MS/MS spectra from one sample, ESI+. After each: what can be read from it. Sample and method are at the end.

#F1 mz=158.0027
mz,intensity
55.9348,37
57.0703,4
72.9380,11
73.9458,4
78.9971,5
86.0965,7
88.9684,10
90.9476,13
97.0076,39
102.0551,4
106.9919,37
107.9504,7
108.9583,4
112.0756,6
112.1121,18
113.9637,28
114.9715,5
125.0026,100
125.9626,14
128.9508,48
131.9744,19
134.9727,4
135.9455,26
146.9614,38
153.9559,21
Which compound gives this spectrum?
Not annotated. Observed at 0.4 min.

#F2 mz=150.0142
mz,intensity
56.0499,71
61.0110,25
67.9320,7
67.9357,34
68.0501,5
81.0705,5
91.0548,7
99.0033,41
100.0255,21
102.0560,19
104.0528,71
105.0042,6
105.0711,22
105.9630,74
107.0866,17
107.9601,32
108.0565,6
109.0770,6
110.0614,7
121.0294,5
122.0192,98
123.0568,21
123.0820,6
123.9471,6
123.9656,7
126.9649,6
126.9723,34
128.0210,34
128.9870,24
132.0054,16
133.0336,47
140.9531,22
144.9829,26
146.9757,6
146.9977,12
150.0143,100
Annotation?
Reads as inorganic or metal-containing ion. This scan alone may not settle the call. Observed at 0.4 min.

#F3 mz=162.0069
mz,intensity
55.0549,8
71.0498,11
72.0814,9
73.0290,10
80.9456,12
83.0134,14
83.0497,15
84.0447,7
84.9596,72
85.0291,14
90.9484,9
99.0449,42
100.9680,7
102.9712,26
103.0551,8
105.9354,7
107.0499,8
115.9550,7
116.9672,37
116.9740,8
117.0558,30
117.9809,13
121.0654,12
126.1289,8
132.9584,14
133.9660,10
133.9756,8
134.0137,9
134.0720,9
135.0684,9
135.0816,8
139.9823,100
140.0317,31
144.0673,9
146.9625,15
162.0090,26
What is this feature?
Reads as inorganic or metal-containing ion. Observed at 0.4 min.

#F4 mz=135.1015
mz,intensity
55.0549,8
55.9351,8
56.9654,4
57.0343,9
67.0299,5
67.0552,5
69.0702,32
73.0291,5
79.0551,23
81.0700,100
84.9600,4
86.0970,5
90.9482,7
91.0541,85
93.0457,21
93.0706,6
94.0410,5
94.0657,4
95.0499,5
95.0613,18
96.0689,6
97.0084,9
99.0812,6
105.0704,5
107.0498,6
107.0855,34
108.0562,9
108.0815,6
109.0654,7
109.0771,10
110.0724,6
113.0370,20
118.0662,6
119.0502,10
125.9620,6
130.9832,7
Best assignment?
Ion C6H15O3+, likely [M+H]+ of C6H14O3; structure open. Observed at 0.5 min.

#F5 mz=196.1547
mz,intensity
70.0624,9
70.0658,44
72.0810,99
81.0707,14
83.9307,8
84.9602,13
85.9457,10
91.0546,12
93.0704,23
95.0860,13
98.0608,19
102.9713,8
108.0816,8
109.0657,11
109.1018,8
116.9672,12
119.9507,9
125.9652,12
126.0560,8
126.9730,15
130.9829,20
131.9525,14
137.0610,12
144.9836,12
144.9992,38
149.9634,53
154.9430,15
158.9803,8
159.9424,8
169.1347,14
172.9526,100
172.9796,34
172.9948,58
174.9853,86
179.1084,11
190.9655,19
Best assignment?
Not annotated. Observed at 0.5 min.

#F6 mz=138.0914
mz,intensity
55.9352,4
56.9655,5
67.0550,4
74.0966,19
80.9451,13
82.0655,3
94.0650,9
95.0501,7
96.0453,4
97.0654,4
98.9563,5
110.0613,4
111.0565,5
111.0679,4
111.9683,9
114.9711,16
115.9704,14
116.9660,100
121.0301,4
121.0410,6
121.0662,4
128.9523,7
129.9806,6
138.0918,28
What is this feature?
Tentative composition C8H12NO+. Another ion of the same compound would help confirm this. Much of the strong signal is not assigned to this ion. Observed at 0.6 min.

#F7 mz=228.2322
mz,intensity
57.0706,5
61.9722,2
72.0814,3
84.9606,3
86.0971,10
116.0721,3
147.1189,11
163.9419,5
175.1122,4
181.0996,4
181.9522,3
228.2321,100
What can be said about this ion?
Composition C14H30NO+; not identified further. This scan alone may not settle the call. Observed at 1.0 min.

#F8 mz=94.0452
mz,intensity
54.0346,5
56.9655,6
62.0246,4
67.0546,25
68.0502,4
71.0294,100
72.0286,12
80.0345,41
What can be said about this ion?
No annotation. Observed at 1.1 min.

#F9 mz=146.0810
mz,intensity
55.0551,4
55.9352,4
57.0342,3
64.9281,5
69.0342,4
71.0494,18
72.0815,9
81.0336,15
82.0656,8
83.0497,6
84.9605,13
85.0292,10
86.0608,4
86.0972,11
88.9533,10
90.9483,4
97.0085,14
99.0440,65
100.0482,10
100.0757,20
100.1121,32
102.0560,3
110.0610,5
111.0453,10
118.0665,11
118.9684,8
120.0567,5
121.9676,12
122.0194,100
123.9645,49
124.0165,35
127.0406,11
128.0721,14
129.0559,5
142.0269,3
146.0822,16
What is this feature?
Composition C6H12NO3+; not identified further. Much of the strong signal is not assigned to this ion. Observed at 1.6 min.

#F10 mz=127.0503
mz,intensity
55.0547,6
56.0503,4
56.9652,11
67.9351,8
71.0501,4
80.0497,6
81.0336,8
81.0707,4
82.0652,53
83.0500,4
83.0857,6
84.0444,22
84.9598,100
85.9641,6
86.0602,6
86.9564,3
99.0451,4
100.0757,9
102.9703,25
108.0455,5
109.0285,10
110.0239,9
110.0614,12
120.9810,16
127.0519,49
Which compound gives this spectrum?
Ion C5H7N2O2+, likely [M+H]+ of C5H6N2O2; structure open. Much of the strong signal is not assigned to this ion. Observed at 1.6 min.

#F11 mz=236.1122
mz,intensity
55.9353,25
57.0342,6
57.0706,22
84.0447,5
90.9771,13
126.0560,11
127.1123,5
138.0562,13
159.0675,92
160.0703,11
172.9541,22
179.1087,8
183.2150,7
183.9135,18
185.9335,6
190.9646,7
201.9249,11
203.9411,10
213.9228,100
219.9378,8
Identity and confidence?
Composition C9H18NO6+; not identified further. Much of the strong signal is not assigned to this ion. Observed at 2.6 min.

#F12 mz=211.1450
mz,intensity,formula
69.0706,5,C5H9+ loss of C6H10N2O2
70.0660,34,C4H8N+ loss of C7H11NO2
72.0815,6,C4H10N+ loss of C7H9NO2
80.9485,11,
81.0705,8,C6H9+ loss of C5H10N2O2
82.0270,11,
83.0221,10,
84.9605,6,
86.0964,67,C5H12N+ loss of C6H7NO2
87.1006,6,
88.0757,42,C4H10NO+ loss of C7H9NO
89.9097,4,
91.0548,6,C7H7+ loss of C4H12N2O2
97.0657,7,C6H9O+ loss of C5H10N2O
98.0610,20,C5H8NO+ loss of C6H11NO
103.0635,5,
128.0714,5,C6H10NO2+ loss of C5H9N
147.1179,7,
169.1002,5,
170.9203,5,
183.1509,11,C10H19N2O+ loss of CO
195.0803,6,
211.1444,100,C11H19N2O2+ (precursor)
What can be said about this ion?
[M+H]+ of C11H18N2O2; a weak lead is Cyclo(proline-leucine), CC(C)CC1NC(=O)C2CCCN2C1=O or something close to it. Likely class: Carboxylic acids and derivatives. Observed at 2.6 min.
Chance of each structure for C11H18N2O2 [M+H]+: Cyclo(proline-leucine), CC(C)CC1NC(=O)C2CCCN2C1=O (62%); not listed (38%)

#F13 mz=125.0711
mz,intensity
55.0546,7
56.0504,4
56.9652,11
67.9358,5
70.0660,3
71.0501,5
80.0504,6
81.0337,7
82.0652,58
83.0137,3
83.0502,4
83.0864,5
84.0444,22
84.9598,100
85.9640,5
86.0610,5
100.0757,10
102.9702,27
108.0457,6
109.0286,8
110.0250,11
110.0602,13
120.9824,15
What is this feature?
Tentative composition C6H9N2O+. Much of the strong signal is not assigned to this ion. Observed at 2.7 min.

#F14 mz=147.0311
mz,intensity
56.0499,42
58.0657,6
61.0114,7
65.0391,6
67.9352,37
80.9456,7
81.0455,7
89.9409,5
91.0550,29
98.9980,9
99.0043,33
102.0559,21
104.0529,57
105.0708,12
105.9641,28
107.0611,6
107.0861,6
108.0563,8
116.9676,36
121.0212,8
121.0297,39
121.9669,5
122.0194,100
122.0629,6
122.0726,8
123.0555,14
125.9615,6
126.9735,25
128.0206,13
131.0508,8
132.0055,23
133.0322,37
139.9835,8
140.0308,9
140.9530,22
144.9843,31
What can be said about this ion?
Low-mass fragments fit 81.0455 C4H5N2+, 65.0391 C5H5+, 58.0657 C3H8N+, 56.0499 C3H6N+. Observed at 2.7 min.

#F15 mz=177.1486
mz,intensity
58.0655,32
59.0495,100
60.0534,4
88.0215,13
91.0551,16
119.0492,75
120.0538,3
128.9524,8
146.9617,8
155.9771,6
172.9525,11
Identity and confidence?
Ion C9H21O3+, likely [M+H]+ of C9H20O3; structure open. Much of the strong signal is not assigned to this ion. Observed at 2.9 min.

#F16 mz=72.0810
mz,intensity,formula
55.0184,3,
55.0547,55,C4H7+ loss of NH3
56.0499,11,C3H6N+ loss of CH4
57.0578,14,
59.5215,11,
60.9581,7,
68.5272,6,
72.0810,100,C4H10N+ (precursor)
What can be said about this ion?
Ion C4H10N+, likely [M+H]+ of C4H9N; structure open. Observed at 3.1 min.
Chance of each structure for C4H9N [M+H]+: Pyrrolidine, C1CCNC1 (12%); 2,3-dimethylaziridine, CC1NC1C (4%); 2,2-dimethylaziridine, CC1(C)CN1 (4%); butan-2-imine, CCC(C)=N (3%); not listed (77%)

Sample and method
MS platform: Q-Exactive
Run type: blank
Project: Mouse Fecal Metabolites
Tags: Mouse, Fecal, Feces
